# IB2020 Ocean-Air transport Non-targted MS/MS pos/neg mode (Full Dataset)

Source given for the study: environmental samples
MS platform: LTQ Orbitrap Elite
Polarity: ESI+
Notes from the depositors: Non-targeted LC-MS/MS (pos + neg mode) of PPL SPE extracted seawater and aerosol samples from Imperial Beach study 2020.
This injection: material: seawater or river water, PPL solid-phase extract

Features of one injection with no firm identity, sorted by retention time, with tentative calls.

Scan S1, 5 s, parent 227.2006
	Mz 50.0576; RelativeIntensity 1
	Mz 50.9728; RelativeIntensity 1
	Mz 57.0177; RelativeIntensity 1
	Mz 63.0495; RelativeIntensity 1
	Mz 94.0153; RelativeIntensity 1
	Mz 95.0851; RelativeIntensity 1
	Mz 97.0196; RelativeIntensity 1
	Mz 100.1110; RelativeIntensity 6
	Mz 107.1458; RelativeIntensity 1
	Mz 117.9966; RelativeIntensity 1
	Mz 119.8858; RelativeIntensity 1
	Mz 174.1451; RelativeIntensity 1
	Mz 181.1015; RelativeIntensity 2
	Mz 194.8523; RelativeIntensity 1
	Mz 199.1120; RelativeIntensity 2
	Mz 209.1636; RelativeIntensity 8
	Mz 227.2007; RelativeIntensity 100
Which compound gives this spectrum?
Tentative composition C14H27O2+. The call may need more than this one scan.

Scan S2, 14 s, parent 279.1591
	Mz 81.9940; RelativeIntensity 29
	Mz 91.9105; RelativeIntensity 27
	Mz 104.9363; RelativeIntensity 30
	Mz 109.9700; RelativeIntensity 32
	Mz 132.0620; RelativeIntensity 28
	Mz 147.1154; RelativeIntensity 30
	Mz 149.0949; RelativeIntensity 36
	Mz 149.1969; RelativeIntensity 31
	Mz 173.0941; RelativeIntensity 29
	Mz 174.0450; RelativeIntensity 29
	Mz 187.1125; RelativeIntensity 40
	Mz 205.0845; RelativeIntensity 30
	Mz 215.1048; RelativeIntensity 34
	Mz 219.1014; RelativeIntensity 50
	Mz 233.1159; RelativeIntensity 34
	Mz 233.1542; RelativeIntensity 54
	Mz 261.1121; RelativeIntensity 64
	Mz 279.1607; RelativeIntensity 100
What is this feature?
Tentative composition C16H23O4+.

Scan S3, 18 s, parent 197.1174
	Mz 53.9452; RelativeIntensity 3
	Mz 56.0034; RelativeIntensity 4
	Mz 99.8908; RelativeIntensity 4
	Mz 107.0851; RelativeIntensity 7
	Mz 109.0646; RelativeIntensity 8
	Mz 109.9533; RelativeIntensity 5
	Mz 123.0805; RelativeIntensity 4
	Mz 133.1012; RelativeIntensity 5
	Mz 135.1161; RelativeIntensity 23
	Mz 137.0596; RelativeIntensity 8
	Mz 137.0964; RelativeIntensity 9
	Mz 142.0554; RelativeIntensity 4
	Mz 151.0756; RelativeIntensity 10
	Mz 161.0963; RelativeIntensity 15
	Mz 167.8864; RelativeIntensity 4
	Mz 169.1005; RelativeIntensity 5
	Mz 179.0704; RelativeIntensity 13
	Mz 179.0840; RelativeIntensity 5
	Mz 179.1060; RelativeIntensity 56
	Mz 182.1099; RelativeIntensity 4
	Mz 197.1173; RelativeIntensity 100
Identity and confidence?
[M+H]+ of C11H16O3, probably Loliolide, CC1(C)CC(O)CC2(C)OC(=O)C=C12. A better scan would help confirm this.
Chance of each structure for C11H16O3 [M+H]+: Loliolide, CC1(C)CC(O)CC2(C)OC(=O)C=C12, p=0.82 | none of these, p=0.18
Assigned peaks: 107.0851 = C8H11+ | 109.0646 = C7H9O+ | 123.0805 = C8H11O+ | 133.1012 = C10H13+ | 135.1161 = C10H15+ | 137.0596 = C8H9O2+ | 137.0964 = C9H13O+ | 151.0756 = C9H11O2+ | 161.0963 = C11H13O+ | 179.1060 = C11H15O2+ | 197.1173 = precursor

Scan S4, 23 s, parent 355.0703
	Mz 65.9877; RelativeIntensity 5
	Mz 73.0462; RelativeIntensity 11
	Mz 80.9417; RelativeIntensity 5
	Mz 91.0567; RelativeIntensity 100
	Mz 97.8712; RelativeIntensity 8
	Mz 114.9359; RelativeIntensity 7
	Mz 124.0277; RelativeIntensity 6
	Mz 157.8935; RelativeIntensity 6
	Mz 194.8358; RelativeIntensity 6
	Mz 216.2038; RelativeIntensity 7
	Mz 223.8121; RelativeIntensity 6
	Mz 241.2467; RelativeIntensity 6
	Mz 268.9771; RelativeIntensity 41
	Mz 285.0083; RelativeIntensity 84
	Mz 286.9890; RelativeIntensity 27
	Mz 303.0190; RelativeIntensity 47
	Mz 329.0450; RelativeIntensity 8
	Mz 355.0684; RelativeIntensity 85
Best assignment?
Likely siloxane background ion.

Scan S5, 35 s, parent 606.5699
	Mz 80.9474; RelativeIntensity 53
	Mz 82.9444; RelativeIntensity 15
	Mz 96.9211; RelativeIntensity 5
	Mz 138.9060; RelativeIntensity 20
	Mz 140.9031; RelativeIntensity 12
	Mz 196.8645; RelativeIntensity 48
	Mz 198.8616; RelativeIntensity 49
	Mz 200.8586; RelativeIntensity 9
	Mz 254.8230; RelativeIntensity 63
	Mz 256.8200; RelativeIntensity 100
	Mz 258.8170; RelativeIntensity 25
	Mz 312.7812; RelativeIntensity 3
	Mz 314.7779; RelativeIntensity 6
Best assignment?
Likely inorganic or metal-containing ion.

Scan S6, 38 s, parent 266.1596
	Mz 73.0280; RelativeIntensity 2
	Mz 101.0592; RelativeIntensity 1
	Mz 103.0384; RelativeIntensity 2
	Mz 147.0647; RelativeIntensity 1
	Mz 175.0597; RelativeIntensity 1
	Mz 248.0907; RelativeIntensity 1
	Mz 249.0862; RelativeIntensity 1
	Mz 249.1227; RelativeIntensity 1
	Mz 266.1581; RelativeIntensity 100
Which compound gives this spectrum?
Tentative composition C11H24NO6+. This ion alone may not settle the call.
Assigned peaks: 73.0280 = C3H5O2+ | 101.0592 = C5H9O2+ | 103.0384 = C4H7O3+ | 147.0647 = C6H11O4+ | 266.1581 = precursor

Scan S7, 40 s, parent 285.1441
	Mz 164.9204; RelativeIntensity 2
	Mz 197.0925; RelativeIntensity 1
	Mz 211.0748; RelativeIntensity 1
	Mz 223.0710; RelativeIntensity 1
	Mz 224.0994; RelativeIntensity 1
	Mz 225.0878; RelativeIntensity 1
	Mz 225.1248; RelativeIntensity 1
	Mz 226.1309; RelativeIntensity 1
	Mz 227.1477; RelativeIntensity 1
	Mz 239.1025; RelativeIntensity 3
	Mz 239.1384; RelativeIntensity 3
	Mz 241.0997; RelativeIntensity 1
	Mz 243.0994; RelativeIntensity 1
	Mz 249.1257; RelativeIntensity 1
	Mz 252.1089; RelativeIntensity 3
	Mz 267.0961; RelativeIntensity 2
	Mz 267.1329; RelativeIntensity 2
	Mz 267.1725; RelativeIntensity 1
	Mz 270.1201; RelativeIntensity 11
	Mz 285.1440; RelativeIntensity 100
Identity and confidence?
[M+H]+ of C13H20N2O5; best candidate, uncertain: Palythene, CC=CNC1=C(OC)C(=NCC(=O)O)CC(O)(CO)C1. Class: Carboxylic acids and derivatives.
Chance of each structure for C13H20N2O5 [M+H]+: Palythene, CC=CNC1=C(OC)C(=NCC(=O)O)CC(O)(CO)C1, p=0.60 | CC=C(NC1=C(OC)C(=NC)CC(O)(CO)C1)C(=O)O (in silico), p=0.04 | COC1=C(NCC(=O)O)CCCCCC1=NCC(=O)O, p=0.03 | none of these, p=0.33
Assigned peaks: 223.0710 = C10H11N2O4+ | 226.1309 = C11H18N2O3+• | 239.1025 = C11H15N2O4+ | 239.1384 = C12H19N2O3+ | 252.1089 = C12H16N2O4+• | 267.1329 = C13H19N2O4+ | 270.1201 = C12H18N2O5+• | 285.1440 = precursor

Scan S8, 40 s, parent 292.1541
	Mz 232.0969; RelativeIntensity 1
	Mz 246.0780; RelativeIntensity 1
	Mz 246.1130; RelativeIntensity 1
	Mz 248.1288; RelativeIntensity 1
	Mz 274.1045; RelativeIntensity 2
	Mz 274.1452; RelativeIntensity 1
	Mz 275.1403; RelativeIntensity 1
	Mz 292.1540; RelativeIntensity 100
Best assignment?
Tentative composition C16H22NO4+. A better scan would help confirm this.
